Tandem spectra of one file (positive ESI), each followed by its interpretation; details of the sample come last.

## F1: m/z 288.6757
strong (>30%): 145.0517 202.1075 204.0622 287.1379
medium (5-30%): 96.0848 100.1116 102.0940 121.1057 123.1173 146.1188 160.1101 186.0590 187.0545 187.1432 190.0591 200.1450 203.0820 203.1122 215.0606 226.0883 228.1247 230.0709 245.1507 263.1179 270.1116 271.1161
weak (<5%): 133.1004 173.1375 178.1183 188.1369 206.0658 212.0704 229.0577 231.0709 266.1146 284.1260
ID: No annotation. Elutes at 206 s.

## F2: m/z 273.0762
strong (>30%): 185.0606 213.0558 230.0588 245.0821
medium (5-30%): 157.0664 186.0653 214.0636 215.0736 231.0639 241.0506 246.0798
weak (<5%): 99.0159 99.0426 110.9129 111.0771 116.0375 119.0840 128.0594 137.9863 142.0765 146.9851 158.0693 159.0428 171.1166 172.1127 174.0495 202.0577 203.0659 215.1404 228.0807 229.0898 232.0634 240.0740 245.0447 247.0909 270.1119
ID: Likely formula C15H12O5 ([M+H]+, ion C15H13O5+). Confidence 0.83. Elutes at 257 s.
Fragment ions: 245.0821 C14H13O4+ loss of CO; 241.0506 C14H9O4+ loss of CH4O; 230.0588 C13H10O4+•; 214.0636 C13H10O3+•; 213.0558 C13H9O3+ loss of C2H4O2; 185.0606 C12H9O2+ loss of C3H4O3; 157.0664 C11H9O+

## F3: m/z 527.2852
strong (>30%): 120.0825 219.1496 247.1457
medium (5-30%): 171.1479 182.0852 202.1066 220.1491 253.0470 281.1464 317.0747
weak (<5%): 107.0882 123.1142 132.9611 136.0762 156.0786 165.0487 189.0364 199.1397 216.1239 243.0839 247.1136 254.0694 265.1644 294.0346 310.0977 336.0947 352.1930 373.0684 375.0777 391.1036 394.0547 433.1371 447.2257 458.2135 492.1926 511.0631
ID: Likely formula C28H38N4O6 ([M+H]+, ion C28H39N4O6+). Confidence 0.84. Elutes at 232 s.
Structure candidates for C28H38N4O6 [M+H]+, most likely first: Bilaid B, CC(C)C(NC(=O)C(N)Cc1ccccc1)C(=O)NC(C(=O)NC(Cc1ccc(O)cc1)C(=O)O)C(C)C 0.38; Val-Phe-Val-Tyr, CC(C)C(N)C(=O)NC(Cc1ccccc1)C(=O)NC(C(=O)NC(Cc1ccc(O)cc1)C(=O)O)C(C)C 0.07; not listed 0.55
Fragment ions: 447.2257 C22H31N4O6+ loss of C6H8; 281.1464 C9H21N4O6+; 253.0470 C10H9N2O6+; 247.1457 C14H19N2O2+; 247.1136 C18H15O+; 219.1496 C13H19N2O+; 182.0852 C12H10N2+•; 136.0762 C8H10NO+

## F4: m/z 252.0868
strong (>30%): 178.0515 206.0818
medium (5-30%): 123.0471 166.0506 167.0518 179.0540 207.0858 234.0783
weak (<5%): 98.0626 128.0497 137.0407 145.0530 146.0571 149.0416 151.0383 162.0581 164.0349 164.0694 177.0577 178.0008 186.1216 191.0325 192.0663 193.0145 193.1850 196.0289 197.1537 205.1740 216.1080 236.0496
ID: Likely formula C12H13NO5 ([M+H]+, ion C12H14NO5+). Class: Isoindoles and derivatives. Confidence 0.88. Elutes at 136 s.
Structure candidates for C12H13NO5 [M+H]+, most likely first: O=C(O)CCCN1Cc2c(O)cc(O)cc2C1=O (in silico) 0.19; not listed 0.81
Fragment ions: 234.0783 C12H12NO4+ loss of H2O; 206.0818 C11H12NO3+ loss of CH2O2; 192.0663 C10H10NO3+ loss of C2H4O2; 178.0515 C9H8NO3+ loss of C3H6O2; 166.0506 C8H8NO3+ loss of C4H6O2

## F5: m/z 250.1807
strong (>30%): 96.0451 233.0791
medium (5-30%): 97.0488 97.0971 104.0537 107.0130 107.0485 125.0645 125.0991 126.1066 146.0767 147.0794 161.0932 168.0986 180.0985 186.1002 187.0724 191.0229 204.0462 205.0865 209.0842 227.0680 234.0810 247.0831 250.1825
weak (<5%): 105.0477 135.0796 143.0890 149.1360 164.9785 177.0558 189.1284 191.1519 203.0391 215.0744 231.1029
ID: Likely formula C15H23NO2 ([M+H]+, ion C15H24NO2+). Confidence 0.77. Elutes at 314 s.
Structure candidates for C15H23NO2 [M+H]+, most likely first: CC=CCCCCC1=C(C)C(=O)N2CCCC2O1 0.06; 1-(2,3-dihydro-1H-pyrrol-1-yl)-2-methyldec-8-ene-1,3-dione, CC=CCCCCC(=O)C(C)C(=O)N1C=CCC1 0.05; not listed 0.89
Fragment ions: 250.1825 precursor; 189.1284 C13H17O+ loss of C2H7NO; 107.0485 C7H7O+; 96.0451 C5H6NO+

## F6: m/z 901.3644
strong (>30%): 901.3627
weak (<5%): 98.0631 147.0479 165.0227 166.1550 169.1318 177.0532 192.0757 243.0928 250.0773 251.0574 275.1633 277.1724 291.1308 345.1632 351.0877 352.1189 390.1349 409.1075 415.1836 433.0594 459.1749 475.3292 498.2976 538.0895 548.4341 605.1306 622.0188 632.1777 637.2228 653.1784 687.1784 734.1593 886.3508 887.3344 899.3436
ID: Tentative composition C48H54N4NaO12+. This ion alone may not settle the call. Confidence 0.72. Elutes at 246 s.
Fragment ions: 901.3627 precursor; 277.1724 C19H21N2+; 192.0757 C7H11N3NaO2+; 177.0532 C8H10NaO3+; 169.1318 C7H18N2NaO+

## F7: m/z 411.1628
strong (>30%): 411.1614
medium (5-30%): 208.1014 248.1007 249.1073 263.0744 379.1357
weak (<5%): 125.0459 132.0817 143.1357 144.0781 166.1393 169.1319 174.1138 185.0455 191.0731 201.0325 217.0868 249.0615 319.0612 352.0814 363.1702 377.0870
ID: Small ions: 174.1138 C8H16NO3+, 132.0817 C9H10N+. Elutes at 135 s.

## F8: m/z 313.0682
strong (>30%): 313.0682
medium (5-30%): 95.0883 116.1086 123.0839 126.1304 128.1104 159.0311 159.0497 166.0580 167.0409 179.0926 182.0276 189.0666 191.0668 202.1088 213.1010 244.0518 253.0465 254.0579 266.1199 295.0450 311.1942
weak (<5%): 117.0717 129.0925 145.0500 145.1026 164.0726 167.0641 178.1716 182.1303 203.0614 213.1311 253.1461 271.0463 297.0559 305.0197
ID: Ion formula C15H14NaO6+; adduct and structure open. This ion alone may not settle the call. Elutes at 257 s.

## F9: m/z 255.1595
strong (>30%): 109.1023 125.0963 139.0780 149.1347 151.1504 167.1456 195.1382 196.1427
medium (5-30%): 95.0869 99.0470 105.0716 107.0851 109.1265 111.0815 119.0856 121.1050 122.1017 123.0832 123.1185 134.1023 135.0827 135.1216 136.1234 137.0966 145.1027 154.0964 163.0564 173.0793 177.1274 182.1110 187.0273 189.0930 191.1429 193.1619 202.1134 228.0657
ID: Ion formula C14H23O4+; adduct and structure open. This scan alone may not settle the call. Some main peaks are unassigned, so the spectrum may be mixed. Elutes at 282 s.

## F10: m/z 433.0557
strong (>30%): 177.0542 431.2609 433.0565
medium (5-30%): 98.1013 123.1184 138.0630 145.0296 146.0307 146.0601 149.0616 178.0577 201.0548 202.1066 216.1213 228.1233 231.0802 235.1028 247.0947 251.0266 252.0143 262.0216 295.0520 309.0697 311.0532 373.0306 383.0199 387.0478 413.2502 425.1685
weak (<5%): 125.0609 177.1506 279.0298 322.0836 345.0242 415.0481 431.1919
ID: Ion formula C18H18NaO9S+; adduct and structure open. This ion alone may not settle the call. Elutes at 238 s.

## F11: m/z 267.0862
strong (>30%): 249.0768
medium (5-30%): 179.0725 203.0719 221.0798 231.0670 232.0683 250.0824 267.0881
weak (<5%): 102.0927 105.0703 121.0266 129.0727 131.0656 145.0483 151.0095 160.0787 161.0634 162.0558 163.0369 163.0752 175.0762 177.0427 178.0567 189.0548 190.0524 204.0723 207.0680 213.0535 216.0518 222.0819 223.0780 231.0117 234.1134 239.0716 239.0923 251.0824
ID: Likely formula C13H14O6 ([M+H]+, ion C13H15O6+). This scan alone may not settle the call. Confidence 0.90. Elutes at 214 s.
Fragment ions: 267.0881 precursor; 249.0768 C13H13O5+ loss of H2O; 231.0670 C13H11O4+ loss of 2 H2O; 203.0719 C12H11O3+ loss of CH2O2 + H2O

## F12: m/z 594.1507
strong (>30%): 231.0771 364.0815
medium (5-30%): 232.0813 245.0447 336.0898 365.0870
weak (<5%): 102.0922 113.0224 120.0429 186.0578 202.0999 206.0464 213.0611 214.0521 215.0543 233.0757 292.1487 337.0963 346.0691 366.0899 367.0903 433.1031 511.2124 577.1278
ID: Ranked ion formulas (unconfirmed): C32H24N3O9+ (score 0.13, explains 95%). Elutes at 234 s.

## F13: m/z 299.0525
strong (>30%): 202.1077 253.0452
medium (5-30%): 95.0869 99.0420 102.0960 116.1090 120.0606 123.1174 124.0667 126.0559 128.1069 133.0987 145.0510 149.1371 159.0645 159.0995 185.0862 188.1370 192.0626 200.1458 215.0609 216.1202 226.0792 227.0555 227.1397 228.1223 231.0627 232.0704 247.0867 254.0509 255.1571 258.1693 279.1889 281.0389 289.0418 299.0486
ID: Ion formula C14H12NaO6+; adduct and structure open. This ion alone may not settle the call. Some main peaks are unassigned, so the spectrum may be mixed. Elutes at 221 s.

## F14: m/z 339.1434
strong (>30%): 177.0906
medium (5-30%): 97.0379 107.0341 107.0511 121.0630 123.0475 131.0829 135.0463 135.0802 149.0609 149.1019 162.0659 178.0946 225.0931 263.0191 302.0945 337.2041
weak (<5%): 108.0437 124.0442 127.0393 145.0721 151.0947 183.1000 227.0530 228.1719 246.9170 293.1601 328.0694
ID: Likely formula C17H22O7 ([M+H]+, ion C17H23O7+). Confidence 0.84. Elutes at 110 s.
Fragment ions: 225.0931 C15H13O2+; 177.0906 C11H13O2+; 149.0609 C9H9O2+; 135.0802 C9H11O+; 127.0393 C6H7O3+; 107.0341 C3H7O4+

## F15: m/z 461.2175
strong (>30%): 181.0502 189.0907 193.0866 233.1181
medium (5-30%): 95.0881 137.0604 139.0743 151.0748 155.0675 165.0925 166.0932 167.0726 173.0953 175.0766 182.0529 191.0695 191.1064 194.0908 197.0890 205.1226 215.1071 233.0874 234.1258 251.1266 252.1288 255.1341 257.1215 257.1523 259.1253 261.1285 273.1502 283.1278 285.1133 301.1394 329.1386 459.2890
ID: Tentative composition C25H33O8+. Confidence 0.84. Elutes at 285 s.
Fragment ions: 329.1386 C19H21O5+; 285.1133 C17H17O4+; 273.1502 C17H21O3+; 233.1181 C14H17O3+; 215.1071 C14H15O2+; 205.1226 C13H17O2+; 193.0866 C11H13O3+; 191.1064 C12H15O2+; 189.0907 C12H13O2+; 181.0502 C9H9O4+; 175.0766 C11H11O2+; 165.0925 C10H13O2+; 151.0748 C9H11O2+; 137.0604 C8H9O2+

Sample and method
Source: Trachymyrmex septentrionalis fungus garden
Instrument: maXis
Material: ant trash material
Extract: dichloromethane:methanol 2:1
Method: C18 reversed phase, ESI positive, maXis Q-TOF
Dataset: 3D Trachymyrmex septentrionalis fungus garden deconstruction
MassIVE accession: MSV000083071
